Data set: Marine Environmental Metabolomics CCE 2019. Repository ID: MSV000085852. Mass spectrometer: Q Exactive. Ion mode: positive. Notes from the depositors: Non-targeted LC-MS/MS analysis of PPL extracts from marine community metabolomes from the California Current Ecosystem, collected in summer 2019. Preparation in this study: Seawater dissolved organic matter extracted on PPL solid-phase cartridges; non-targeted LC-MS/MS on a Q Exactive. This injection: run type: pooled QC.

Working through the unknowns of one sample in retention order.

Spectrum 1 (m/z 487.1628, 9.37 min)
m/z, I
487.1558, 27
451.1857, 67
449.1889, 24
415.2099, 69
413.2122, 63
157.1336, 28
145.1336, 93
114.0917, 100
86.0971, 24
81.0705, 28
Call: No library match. No confident formula. By mass alone: 114.0917 C6H12NO+, 86.0971 C5H12N+, 81.0705 C6H9+.

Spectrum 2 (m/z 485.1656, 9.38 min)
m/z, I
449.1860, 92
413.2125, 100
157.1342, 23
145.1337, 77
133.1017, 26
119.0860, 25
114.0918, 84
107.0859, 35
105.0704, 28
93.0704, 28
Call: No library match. No confident formula. By mass alone: 157.1342 C8H17N2O+, 145.1337 C7H17N2O+, 119.0860 C9H11+, 114.0918 C6H12NO+, 107.0859 C8H11+, 105.0704 C8H9+, 93.0704 C7H9+.

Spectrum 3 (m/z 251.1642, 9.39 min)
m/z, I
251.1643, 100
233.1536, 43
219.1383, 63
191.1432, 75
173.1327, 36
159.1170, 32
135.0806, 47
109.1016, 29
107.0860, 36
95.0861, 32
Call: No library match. No confident formula. Losses from the precursor: H2O to 233.1536, CH4O to 219.1383, C2H4O2 to 191.1432. By mass alone: 173.1327 C13H17+, 159.1170 C12H15+, 135.0806 C9H11O+, 109.1016 C8H13+, 107.0860 C8H11+, 95.0861 C7H11+.

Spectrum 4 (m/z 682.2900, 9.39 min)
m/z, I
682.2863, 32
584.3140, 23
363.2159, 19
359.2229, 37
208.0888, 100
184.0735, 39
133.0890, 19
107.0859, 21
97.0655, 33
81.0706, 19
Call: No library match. No confident formula. Losses from the precursor: H3PO4 to 584.3140. By mass alone: 107.0859 C8H11+, 97.0655 C6H9O+, 81.0706 C6H9+.

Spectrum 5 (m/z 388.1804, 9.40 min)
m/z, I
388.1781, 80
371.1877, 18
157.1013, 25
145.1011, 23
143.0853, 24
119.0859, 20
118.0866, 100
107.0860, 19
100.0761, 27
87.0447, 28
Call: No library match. No confident formula. By mass alone: 157.1013 C12H13+, 119.0859 C9H11+, 118.0866 C5H12NO2+, 107.0860 C8H11+, 100.0761 C5H10NO+, 87.0447 C4H7O2+.

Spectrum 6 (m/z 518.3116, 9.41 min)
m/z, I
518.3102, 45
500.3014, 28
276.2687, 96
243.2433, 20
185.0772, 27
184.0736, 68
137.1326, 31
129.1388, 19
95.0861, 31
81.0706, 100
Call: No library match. No confident formula. By mass alone: 137.1326 C10H17+, 129.1388 C7H17N2+, 95.0861 C7H11+, 81.0706 C6H9+.

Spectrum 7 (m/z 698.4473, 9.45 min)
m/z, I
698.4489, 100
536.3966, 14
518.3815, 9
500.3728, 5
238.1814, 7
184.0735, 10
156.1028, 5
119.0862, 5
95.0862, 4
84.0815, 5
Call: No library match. No confident formula. Losses from the precursor: C6H10O5 to 536.3966. By mass alone: 156.1028 C8H14NO2+, 119.0862 C9H11+, 95.0862 C7H11+, 84.0815 C5H10N+.

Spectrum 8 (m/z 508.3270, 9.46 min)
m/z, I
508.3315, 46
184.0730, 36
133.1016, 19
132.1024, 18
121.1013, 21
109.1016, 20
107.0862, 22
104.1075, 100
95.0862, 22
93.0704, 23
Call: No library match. No confident formula. By mass alone: 132.1024 C6H14NO2+, 121.1013 C9H13+, 109.1016 C8H13+, 107.0862 C8H11+, 104.1075 C5H14NO+, 95.0862 C7H11+, 93.0704 C7H9+.

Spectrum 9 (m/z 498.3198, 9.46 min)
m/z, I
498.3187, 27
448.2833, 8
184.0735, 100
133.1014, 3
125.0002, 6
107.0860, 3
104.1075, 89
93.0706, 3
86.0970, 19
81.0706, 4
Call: A weak lead: LPC 15:0;O, C23H48NO8P, [M+H]+.
Fragment ions: 81.0706 = C6H9+ | 86.0970 = C5H12N+ | 104.1075 = C5H14NO+ | 125.0002 = C2H6O4P+ | 184.0735 = C5H15NO4P+ | 448.2833 = C22H43NO6P+ (CH6O2 lost) | 498.3187 = C23H49NO8P+ precursor

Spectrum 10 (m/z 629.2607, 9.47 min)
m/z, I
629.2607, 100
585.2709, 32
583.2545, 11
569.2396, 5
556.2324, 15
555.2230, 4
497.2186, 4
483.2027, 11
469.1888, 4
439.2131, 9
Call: Likely formula C34H36N4O8 ([M+H]+, ion C34H37N4O8+).

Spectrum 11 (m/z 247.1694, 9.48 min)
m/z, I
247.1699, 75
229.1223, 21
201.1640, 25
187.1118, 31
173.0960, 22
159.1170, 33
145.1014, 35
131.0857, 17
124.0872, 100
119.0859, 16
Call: Ion formula C16H23O2+; adduct and structure open.
Fragment ions: 119.0859 = C9H11+ | 131.0857 = C10H11+ | 159.1170 = C12H15+ (C4H8O2 lost) | 173.0960 = C12H13O+ (C4H10O lost) | 187.1118 = C13H15O+ (C3H8O lost) | 201.1640 = C15H21+ (CH2O2 lost) | 247.1699 = C16H23O2+ precursor

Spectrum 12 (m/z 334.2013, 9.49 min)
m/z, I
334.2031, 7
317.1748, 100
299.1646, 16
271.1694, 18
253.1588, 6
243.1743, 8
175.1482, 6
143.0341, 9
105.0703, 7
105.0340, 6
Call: Likely formula C19H24O4 ([M+NH4]+, ion C19H28NO4+).

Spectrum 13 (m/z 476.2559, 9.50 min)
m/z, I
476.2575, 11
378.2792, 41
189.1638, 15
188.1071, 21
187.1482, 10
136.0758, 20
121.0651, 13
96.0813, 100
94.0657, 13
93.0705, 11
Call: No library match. No confident formula. Losses from the precursor: H3PO4 to 378.2792. By mass alone: 136.0758 C8H10NO+, 121.0651 C8H9O+, 96.0813 C6H10N+, 94.0657 C6H8N+, 93.0705 C7H9+.

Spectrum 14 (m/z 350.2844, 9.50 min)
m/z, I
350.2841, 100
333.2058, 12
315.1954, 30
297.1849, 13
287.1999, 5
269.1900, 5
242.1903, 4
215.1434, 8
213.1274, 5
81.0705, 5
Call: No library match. No confident formula. By mass alone: 81.0705 C6H9+.

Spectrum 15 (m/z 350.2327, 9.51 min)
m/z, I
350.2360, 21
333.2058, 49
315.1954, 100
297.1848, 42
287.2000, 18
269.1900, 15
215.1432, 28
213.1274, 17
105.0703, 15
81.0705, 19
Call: Likely formula C20H28O4 ([M+NH4]+, ion C20H32NO4+).
